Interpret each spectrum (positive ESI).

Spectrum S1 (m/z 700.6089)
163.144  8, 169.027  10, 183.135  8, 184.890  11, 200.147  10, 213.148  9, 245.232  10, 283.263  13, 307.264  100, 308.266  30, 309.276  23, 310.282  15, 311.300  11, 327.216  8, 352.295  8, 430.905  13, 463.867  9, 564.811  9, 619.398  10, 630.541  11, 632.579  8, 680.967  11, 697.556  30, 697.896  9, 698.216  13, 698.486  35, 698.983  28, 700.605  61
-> Peaks explained: 632.579 C37H78NO6+, 307.264 C20H35O2+, 283.263 C18H35O2+, 213.148 C12H21O3+. Ion formula probably C41H82NO7+. Much of the strong signal is not assigned to this ion. tR 9.8 min.

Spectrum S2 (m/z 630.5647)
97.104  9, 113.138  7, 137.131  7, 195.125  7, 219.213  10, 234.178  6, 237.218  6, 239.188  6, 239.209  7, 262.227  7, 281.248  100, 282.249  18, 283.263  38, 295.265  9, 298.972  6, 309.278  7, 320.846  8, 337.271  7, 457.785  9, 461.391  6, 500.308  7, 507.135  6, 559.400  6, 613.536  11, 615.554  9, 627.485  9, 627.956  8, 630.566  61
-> Losses from the precursor: NH3 to 613.536. Formula: undetermined. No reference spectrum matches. tR 9.8 min.

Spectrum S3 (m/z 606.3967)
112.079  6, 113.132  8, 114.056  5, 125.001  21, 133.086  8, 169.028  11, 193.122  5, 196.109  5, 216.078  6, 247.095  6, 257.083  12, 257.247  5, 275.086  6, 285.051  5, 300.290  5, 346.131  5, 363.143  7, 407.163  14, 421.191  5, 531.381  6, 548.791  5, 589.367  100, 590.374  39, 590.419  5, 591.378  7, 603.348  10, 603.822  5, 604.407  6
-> Losses from the precursor: NH3 to 589.367. Small ions: 113.132 C8H17+. Formula: undetermined. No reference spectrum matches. tR 6.1 min.

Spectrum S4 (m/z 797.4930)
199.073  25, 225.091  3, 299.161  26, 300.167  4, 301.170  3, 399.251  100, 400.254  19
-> [2M+H]+ of C18H39O7P; best candidate, uncertain: Tri(butoxyethyl)phosphate, CCCCOCCOP(=O)(OCCOCCCC)OCCOCCCC. Another ion of the same compound would help confirm this. Estimated probability 0.62. tR 6.4 min.

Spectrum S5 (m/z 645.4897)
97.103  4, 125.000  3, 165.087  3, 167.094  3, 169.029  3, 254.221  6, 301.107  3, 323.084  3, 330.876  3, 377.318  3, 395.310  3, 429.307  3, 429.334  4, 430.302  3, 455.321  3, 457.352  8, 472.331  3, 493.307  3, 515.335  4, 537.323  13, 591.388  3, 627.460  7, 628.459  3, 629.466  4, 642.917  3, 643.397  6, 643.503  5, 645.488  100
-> Ion formula probably C34H70NaO9+. Another ion of the same compound would help confirm this. tR 8.8 min.

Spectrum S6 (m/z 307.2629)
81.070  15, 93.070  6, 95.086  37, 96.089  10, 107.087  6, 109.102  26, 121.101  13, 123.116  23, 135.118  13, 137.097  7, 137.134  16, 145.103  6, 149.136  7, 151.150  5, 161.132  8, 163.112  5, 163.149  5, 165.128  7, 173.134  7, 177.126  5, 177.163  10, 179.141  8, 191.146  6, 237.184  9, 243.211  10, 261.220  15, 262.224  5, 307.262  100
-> Losses from the precursor: C2H6O to 261.220. Peaks explained: 261.220 C18H29O+, 123.116 C9H15+, 121.101 C9H13+, 109.102 C8H13+, 95.086 C7H11+, 81.070 C6H9+. Ion C20H35O2+, likely [M+H]+ of C20H34O2; structure open. Likely class: Fatty Acyls. Estimated probability 0.91. tR 7.3 min.

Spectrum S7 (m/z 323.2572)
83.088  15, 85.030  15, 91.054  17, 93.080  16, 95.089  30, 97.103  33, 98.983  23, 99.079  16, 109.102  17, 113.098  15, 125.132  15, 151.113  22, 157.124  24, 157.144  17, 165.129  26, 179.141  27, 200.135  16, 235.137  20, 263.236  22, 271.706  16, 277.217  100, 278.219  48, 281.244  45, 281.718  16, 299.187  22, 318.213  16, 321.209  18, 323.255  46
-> Losses from the precursor: C2H4O2 to 263.236. Ion formula probably C20H35O3+. A better scan would help confirm this. Much of the strong signal is not assigned to this ion. tR 7.5 min.

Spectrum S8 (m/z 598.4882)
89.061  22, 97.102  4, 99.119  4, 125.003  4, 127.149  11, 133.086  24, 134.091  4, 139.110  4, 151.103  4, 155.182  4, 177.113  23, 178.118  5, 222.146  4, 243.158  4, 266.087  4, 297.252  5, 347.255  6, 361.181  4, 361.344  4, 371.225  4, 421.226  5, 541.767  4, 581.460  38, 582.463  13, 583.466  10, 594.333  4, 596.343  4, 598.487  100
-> Losses from the precursor: NH3 to 581.460. Main product ions: 581.460 C31H65O9+, 127.149 C9H19+. Ion formula probably C31H68NO9+. tR 7.4 min.

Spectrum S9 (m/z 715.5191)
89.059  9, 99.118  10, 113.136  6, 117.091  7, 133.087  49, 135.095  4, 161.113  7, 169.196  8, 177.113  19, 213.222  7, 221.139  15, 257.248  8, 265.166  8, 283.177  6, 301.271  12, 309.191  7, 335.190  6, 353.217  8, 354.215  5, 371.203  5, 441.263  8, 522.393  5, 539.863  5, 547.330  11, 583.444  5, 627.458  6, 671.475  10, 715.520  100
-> Assigned ions: 547.330 C24H51O13+, 221.139 C10H21O5+, 177.113 C8H17O4+, 133.087 C6H13O3+. Tentatively CCCCCCCCCCCCOCCOCCOCCOCCOCCOCCOCCOCCOCCOCCOCCOCCO or a related isomer (C36H74O13, [M+H]+). Estimated probability 0.55. tR 6.6 min.
Ranked candidates for C36H74O13 [M+H]+: CCCCCCCCCCCCOCCOCCOCCOCCOCCOCCOCCOCCOCCOCCOCCOCCO (0.55); none of these (0.45)

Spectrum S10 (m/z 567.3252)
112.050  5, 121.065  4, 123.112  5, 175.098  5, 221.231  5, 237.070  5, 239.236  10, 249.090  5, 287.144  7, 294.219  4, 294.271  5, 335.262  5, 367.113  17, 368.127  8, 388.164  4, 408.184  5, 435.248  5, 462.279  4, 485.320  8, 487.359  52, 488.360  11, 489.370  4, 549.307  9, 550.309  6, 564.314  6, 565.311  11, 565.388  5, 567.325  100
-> Losses from the precursor: HPO3 to 487.359. Small ions: 112.050 C4H6N3O+. Formula: undetermined. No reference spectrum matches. tR 6.0 min.

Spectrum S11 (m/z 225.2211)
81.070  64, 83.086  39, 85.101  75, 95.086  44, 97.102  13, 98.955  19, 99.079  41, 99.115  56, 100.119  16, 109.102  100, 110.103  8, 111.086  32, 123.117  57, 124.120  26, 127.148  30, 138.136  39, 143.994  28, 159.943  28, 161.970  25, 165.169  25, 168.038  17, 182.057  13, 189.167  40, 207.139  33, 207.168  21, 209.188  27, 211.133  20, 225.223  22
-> Main product ions: 123.117 C9H15+, 85.101 C6H13+, 81.070 C6H9+. Ion C15H29O+, likely [M+H]+ of C15H28O; structure open. tR 7.6 min.

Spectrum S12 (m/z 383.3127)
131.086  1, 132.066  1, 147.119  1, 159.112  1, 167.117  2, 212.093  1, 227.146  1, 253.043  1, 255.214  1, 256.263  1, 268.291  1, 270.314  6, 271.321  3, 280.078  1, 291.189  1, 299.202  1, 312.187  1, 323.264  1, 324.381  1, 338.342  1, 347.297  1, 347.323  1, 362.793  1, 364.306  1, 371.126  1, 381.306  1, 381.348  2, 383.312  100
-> Small ions: 132.066 C5H10NO3+, 131.086 C10H11+. Formula: undetermined. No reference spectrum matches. tR 7.4 min.

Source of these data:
Source: Homo sapiens
Mass spectrometer: maXis
Preparation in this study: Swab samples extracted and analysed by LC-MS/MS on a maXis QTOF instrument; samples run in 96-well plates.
Material: skin of right hand
Dataset: Amazon skin and environmental samples
